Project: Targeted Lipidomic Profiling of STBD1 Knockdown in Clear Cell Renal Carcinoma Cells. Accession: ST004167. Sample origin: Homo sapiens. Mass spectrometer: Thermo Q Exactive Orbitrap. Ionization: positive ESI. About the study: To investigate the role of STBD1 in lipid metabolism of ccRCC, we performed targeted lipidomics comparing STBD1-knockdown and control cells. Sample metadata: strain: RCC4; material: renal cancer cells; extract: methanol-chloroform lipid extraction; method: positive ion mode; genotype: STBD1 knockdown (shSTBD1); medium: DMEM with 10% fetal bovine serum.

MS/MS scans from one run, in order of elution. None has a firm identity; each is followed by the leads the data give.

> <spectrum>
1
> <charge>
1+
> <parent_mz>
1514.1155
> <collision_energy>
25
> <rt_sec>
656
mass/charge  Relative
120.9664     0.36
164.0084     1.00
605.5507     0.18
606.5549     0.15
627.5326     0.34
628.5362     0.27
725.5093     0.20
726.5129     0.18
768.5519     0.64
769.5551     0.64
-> Ion formula C82H160N2NaO16P2+; adduct and structure open. This ion alone may not settle the call. Some main peaks are unassigned, so the spectrum may be mixed.

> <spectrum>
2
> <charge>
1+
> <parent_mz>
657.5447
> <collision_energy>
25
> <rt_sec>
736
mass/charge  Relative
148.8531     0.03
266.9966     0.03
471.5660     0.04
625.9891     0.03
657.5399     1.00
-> Likely inorganic or metal-containing ion. Confidence 0.65.

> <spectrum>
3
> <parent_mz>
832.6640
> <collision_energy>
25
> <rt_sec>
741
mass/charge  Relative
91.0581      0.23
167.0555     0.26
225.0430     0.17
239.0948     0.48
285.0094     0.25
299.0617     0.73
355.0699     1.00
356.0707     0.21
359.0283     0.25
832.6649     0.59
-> Likely siloxane background ion. Confidence 0.95.

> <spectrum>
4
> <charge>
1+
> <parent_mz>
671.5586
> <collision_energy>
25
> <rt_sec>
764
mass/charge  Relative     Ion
135.0086     0.01
204.9320     0.01
251.1892     0.01
339.2915     0.03         C21H39O3+
367.3200     0.02         C21H44NaO3+
671.5579     1.00         C41H76NaO5+ (precursor)
-> Ion formula probably C41H76NaO5+. This scan alone may not settle the call. Confidence 0.79.

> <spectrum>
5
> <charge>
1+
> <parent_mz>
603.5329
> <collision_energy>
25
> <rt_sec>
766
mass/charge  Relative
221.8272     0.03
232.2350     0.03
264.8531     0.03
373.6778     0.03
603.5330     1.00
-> Likely inorganic or metal-containing ion. Confidence 0.65.

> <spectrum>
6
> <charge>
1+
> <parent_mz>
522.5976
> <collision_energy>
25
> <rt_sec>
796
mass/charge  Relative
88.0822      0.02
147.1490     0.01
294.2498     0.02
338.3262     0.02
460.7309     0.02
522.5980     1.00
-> Ion formula probably C36H76N+.

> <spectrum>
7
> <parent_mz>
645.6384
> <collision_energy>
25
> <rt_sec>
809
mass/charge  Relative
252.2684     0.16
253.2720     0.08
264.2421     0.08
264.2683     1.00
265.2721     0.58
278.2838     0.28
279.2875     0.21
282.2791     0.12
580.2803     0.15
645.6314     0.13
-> Ion formula C43H82NO2+; adduct and structure open. The selected precursor is its M+1 isotope peak.

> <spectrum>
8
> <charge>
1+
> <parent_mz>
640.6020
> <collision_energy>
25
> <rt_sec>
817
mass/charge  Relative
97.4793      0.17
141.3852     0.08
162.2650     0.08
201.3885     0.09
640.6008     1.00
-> Ion formula C41H79NNaO2+; adduct and structure open. This ion alone may not settle the call.
